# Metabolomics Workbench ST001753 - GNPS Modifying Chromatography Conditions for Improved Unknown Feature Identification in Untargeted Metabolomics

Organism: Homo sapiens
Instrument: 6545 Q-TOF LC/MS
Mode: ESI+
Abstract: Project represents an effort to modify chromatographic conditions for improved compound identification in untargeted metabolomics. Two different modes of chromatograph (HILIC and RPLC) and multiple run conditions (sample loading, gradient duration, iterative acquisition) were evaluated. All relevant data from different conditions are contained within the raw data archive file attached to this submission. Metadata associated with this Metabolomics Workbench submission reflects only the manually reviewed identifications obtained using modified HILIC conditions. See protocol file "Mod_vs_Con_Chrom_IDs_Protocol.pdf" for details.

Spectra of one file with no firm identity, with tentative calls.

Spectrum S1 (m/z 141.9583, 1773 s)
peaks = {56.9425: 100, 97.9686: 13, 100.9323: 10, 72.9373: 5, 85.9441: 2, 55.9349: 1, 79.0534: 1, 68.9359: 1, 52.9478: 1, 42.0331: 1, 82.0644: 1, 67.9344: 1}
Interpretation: Likely inorganic or metal-containing ion.

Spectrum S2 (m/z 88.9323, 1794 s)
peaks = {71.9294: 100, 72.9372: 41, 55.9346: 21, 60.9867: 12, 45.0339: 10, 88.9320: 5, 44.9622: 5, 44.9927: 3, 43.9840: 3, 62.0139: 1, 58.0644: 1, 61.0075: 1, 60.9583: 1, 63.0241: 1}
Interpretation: Likely inorganic or metal-containing ion.

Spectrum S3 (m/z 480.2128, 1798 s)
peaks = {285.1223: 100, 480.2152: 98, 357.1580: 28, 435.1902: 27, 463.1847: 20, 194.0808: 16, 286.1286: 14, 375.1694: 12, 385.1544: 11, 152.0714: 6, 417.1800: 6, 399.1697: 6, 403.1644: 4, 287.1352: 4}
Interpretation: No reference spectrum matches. Formula: undetermined. Precursor loses NH3 to 463.1847, CH3NO to 435.1902.

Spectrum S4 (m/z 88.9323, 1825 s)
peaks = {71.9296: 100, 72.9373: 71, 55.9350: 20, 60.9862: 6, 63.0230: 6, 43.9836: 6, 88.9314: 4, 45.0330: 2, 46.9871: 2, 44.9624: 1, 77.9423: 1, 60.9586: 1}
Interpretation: Likely inorganic or metal-containing ion.

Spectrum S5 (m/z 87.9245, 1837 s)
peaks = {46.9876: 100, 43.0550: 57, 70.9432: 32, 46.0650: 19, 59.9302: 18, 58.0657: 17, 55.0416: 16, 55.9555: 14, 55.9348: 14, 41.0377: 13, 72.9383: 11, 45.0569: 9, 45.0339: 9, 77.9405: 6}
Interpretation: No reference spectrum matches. Formula: undetermined. Precursor loses CO to 59.9302.

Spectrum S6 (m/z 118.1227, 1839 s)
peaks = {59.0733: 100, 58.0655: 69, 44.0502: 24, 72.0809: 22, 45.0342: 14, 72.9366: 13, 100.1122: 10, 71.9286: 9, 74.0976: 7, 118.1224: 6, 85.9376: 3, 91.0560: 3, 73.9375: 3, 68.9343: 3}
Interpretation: Likely N,N-Diethylethanolamine, CCN(CC)CCO (C6H15NO, [M+H]+). Class: Organonitrogen compounds.
Chance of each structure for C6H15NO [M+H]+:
- N,N-Diethylethanolamine, CCN(CC)CCO, p=79%
- not listed, p=21%
Peak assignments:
- 44.0502 = C2H6N+
- 45.0342 = C2H5O+
- 58.0655 = C3H8N+
- 72.0809 = C4H10N+
- 100.1122 = C6H14N+
- 118.1224 = C6H16NO+ precursor

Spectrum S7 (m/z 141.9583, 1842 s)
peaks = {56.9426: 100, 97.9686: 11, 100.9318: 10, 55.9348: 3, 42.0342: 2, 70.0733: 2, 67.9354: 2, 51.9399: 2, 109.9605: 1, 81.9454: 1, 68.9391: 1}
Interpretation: Likely inorganic or metal-containing ion.

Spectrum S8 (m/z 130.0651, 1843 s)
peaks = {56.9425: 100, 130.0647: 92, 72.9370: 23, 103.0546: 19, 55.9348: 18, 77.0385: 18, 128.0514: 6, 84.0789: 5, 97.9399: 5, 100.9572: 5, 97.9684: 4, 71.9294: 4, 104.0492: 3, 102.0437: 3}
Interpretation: Ion formula probably C9H8N+. This spectrum alone may not be enough to confirm it. Much of the strong signal is not assigned to this ion.

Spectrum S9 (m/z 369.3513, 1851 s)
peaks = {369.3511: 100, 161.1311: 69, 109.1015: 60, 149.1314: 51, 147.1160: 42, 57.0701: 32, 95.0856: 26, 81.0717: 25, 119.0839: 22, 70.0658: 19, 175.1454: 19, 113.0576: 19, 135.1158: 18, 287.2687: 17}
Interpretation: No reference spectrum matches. Formula: undetermined. Low-mass fragments fit 149.1314 C11H17+, 147.1160 C11H15+, 135.1158 C10H15+, 109.1015 C8H13+, 95.0856 C7H11+, 70.0658 C4H8N+, 57.0701 C4H9+. Commonly read as 70.0658 (proline immonium), though other structures fit.

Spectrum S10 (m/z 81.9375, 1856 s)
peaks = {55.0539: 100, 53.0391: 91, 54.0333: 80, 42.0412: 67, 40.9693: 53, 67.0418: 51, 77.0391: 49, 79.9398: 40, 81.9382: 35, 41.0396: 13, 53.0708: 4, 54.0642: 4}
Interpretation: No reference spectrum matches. Formula: undetermined.

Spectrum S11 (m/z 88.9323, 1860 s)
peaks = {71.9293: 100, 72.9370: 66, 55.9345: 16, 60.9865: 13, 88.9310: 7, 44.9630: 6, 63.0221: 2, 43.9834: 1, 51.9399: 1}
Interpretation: Likely inorganic or metal-containing ion.

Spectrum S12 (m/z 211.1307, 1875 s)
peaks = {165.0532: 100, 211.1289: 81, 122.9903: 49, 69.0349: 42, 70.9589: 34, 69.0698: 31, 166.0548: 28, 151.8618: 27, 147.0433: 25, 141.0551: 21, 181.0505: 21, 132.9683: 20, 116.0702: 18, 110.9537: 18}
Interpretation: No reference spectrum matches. Formula: undetermined. Low-mass fragments fit 69.0698 C5H9+.

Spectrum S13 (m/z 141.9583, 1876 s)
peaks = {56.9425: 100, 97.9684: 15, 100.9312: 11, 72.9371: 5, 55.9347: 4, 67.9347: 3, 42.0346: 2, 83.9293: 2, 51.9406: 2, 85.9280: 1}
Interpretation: Likely inorganic or metal-containing ion.

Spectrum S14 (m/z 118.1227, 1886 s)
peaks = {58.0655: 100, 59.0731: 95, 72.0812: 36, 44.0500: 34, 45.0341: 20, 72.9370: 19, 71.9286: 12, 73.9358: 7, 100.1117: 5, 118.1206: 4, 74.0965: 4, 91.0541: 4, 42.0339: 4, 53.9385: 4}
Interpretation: Likely N,N-Diethylethanolamine, CCN(CC)CCO (C6H15NO, [M+H]+).
Chance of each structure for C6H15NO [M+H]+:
- N,N-Diethylethanolamine, CCN(CC)CCO, p=78%
- not listed, p=22%
Peak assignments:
- 44.0500 = C2H6N+
- 45.0341 = C2H5O+
- 58.0655 = C3H8N+
- 72.0812 = C4H10N+
- 74.0965 = C4H12N+
- 100.1117 = C6H14N+

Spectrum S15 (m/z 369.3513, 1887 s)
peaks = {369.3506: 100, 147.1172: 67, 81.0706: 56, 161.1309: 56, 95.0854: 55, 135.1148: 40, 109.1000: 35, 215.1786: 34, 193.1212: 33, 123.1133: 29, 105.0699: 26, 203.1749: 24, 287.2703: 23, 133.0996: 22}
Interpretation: Composition C27H45+; not identified further.

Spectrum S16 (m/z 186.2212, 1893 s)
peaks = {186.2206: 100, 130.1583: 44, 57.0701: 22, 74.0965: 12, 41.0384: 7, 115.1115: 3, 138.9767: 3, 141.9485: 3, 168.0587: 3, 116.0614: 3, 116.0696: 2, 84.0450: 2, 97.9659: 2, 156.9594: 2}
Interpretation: Ion formula probably C12H28N+. This spectrum alone may not be enough to confirm it.
Peak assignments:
- 41.0384 = C3H5+
- 57.0701 = C4H9+
- 74.0965 = C4H12N+
- 130.1583 = C8H20N+
- 186.2206 = C12H28N+ precursor

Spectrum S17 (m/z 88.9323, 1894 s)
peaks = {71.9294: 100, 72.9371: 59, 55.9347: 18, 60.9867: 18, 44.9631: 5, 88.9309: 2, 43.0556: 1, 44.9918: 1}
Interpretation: Likely inorganic or metal-containing ion.

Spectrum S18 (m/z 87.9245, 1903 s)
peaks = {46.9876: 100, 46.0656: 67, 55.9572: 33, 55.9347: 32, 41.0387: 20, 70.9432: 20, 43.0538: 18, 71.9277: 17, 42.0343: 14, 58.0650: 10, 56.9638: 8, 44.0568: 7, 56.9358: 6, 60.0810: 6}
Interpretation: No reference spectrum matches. Formula: undetermined.

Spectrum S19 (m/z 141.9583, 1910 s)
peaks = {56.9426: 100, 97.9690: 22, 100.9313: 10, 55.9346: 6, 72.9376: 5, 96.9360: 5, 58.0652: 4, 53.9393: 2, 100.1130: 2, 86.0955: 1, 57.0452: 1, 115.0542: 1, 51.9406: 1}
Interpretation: Likely inorganic or metal-containing ion.

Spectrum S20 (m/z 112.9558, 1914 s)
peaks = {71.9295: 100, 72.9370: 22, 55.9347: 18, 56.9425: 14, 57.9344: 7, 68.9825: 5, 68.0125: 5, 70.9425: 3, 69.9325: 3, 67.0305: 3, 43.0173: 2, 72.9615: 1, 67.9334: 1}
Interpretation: Likely inorganic or metal-containing ion.

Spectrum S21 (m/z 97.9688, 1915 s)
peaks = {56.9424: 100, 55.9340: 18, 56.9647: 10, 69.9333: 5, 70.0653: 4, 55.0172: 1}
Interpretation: Likely inorganic or metal-containing ion.

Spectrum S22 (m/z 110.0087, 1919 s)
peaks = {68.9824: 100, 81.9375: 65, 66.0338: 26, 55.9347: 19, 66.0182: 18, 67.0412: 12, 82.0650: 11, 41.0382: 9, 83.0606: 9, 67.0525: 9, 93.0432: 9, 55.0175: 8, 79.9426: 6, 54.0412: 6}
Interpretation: Likely inorganic or metal-containing ion.

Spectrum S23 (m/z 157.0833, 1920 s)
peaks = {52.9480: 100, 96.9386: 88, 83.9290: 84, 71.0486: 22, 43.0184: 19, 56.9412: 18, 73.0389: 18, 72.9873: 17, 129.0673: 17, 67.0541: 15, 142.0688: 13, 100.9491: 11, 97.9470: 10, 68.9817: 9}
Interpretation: Likely inorganic or metal-containing ion. This scan alone may not settle the call.

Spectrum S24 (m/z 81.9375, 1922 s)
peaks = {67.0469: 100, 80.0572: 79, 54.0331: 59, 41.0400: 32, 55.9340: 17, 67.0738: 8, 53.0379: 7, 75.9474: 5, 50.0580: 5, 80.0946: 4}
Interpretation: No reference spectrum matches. Formula: undetermined.

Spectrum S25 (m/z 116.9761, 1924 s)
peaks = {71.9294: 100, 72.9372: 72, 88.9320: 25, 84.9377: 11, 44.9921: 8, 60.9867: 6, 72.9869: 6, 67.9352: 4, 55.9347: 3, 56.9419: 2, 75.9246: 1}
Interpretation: Likely inorganic or metal-containing ion.

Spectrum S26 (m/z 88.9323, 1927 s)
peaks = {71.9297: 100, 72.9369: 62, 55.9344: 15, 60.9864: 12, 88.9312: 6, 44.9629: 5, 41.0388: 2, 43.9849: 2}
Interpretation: Likely inorganic or metal-containing ion.

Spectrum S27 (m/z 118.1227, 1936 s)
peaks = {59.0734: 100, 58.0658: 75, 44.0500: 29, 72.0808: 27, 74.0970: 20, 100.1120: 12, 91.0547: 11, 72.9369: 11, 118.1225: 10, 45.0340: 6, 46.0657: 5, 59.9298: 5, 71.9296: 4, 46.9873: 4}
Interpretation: Likely N,N-Diethylethanolamine, CCN(CC)CCO (C6H15NO, [M+H]+). Class: Organonitrogen compounds.
Chance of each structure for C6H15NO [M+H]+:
- N,N-Diethylethanolamine, CCN(CC)CCO, p=79%
- not listed, p=21%
Peak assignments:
- 44.0500 = C2H6N+
- 45.0340 = C2H5O+
- 46.0657 = C2H8N+
- 58.0658 = C3H8N+
- 72.0808 = C4H10N+
- 74.0970 = C4H12N+
- 100.1120 = C6H14N+
- 118.1225 = C6H16NO+ precursor

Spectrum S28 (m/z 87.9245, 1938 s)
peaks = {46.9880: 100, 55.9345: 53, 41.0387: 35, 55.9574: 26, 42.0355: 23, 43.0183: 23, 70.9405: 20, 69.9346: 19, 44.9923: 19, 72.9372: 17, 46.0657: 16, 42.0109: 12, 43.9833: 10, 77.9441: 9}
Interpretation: Likely inorganic or metal-containing ion.

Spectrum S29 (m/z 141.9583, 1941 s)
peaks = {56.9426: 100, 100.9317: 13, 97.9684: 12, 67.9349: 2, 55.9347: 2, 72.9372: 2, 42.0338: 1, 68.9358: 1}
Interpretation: Likely inorganic or metal-containing ion.
